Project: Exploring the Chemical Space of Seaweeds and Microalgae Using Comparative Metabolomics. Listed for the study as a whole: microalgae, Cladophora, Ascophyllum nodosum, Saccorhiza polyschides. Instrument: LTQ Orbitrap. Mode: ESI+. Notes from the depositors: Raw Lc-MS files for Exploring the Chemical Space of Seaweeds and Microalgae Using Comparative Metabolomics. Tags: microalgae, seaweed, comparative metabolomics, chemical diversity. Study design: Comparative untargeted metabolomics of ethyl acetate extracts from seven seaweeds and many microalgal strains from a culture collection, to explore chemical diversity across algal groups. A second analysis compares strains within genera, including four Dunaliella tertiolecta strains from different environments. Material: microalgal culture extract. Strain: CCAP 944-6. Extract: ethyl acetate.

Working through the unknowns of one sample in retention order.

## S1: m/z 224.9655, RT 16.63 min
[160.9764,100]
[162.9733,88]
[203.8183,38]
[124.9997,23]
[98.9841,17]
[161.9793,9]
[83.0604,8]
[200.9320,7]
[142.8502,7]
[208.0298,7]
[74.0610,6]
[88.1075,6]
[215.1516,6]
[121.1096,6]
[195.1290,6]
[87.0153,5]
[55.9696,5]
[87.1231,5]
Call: Likely inorganic or metal-containing ion. Confidence 0.80.

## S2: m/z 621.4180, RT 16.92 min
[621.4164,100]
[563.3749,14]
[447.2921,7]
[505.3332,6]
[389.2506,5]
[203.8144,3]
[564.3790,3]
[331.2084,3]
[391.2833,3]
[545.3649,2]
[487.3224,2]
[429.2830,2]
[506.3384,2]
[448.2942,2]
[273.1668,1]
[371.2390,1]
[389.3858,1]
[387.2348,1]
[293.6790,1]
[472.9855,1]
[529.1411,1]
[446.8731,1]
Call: Likely PPG (10), CC(O)COC(C)COC(C)COC(C)COC(C)COC(C)COC(C)COC(C)COC(C)COC(C)CO (C30H62O11, [M+Na]+). Confidence 0.73.
Peaks: 273.1668: C12H26NaO5+ | 331.2084: C15H32NaO6+ | 387.2348: C18H36NaO7+ | 389.2506: C18H38NaO7+ | 429.2830: C21H42NaO7+ | 447.2921: C21H44NaO8+ | 505.3332: C24H50NaO9+ | 545.3649: C27H54NaO9+ | 563.3749: C27H56NaO10+ | 621.4164: C30H62NaO11+ (precursor)
Possible structures for C30H62O11 [M+Na]+ (probability): PPG (10), CC(O)COC(C)COC(C)COC(C)COC(C)COC(C)COC(C)COC(C)COC(C)COC(C)CO: 73% | CC(O)COC(C)COC(C)COC(C)COC(C)COCC(C)OCC(C)OCC(C)OCC(C)OCC(C)O: 5% | something else: 22%

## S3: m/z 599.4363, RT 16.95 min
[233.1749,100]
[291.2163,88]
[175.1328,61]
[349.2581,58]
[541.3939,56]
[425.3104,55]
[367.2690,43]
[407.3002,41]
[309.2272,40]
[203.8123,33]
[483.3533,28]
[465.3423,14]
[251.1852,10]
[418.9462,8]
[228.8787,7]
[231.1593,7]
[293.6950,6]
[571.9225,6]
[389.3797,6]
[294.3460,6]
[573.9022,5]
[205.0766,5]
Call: [M+H]+ of C30H62O11; best candidate, uncertain: PPG (10), CC(O)COC(C)COC(C)COC(C)COC(C)COC(C)COC(C)COC(C)COC(C)COC(C)CO. Confidence 0.67.
Peaks: 175.1328: C9H19O3+ | 231.1593: C12H23O4+ | 233.1749: C12H25O4+ | 251.1852: C12H27O5+ | 291.2163: C15H31O5+ | 309.2272: C15H33O6+ | 349.2581: C18H37O6+ | 367.2690: C18H39O7+ | 407.3002: C21H43O7+ | 425.3104: C21H45O8+ | 465.3423: C24H49O8+ | 483.3533: C24H51O9+ | 541.3939: C27H57O10+
Possible structures for C30H62O11 [M+H]+ (probability): PPG (10), CC(O)COC(C)COC(C)COC(C)COC(C)COC(C)COC(C)COC(C)COC(C)COC(C)CO: 67% | something else: 33%

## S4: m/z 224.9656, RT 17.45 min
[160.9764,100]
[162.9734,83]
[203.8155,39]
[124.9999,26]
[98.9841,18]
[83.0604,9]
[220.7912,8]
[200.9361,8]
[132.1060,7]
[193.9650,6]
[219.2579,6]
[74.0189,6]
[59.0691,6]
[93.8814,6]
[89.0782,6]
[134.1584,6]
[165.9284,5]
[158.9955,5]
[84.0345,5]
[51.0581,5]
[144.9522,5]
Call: Likely inorganic or metal-containing ion. Confidence 0.80.

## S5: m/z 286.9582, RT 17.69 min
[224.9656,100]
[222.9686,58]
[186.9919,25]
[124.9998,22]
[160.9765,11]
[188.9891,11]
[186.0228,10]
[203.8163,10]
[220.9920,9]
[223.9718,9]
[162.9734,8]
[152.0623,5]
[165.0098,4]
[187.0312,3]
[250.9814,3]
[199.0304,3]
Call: Tentative composition C6H13Cl3O4P+. The selected precursor is its M+2 isotope peak.

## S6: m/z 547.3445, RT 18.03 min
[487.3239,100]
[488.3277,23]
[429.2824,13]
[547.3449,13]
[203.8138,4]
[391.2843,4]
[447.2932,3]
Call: Tentative composition C26H52NaO10+. Confidence 0.65.
Peaks: 429.2824: C21H42NaO7+ | 487.3239: C24H48NaO8+ | 547.3449: C26H52NaO10+ (precursor)
Possible structures for C26H52O10 [M+Na]+ (probability): CC(=O)OC(C)COC(C)COC(C)COC(C)COC(C)COC(C)COC(C)COC(C)CO (in silico): 13% | CC(=O)OCC(C)OCC(C)OCC(C)OCC(C)OCC(C)OCC(C)OCC(C)OCC(C)O (in silico): 3% | something else: 84%

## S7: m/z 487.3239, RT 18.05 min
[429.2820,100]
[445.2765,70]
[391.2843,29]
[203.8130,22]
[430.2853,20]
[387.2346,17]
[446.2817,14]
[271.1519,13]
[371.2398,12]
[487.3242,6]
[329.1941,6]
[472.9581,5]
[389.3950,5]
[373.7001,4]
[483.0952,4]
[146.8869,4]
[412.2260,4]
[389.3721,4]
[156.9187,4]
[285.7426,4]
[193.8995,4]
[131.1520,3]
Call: Tentative composition C24H48NaO8+. Confidence 0.50.
Peaks: 271.1519: C12H24NaO5+ | 329.1941: C15H30NaO6+ | 371.2398: C18H36NaO6+ | 387.2346: C18H36NaO7+ | 391.2843: C24H39O4+ | 429.2820: C21H42NaO7+ | 445.2765: C21H42NaO8+ | 487.3242: C24H48NaO8+ (precursor)
Possible structures for C24H48O8 [M+Na]+ (probability): C=CCOCC(C)OCC(C)OCC(C)OCC(C)OCC(C)OCC(C)OCC(C)O (in silico): 8% | C=CCOC(C)COC(C)COC(C)COC(C)COC(C)COC(C)COC(C)CO (in silico): 4% | something else: 88%

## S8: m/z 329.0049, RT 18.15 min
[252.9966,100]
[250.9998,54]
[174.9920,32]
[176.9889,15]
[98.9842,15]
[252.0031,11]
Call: Tentative composition C9H19Cl3O4P+. The selected precursor is its M+2 isotope peak.
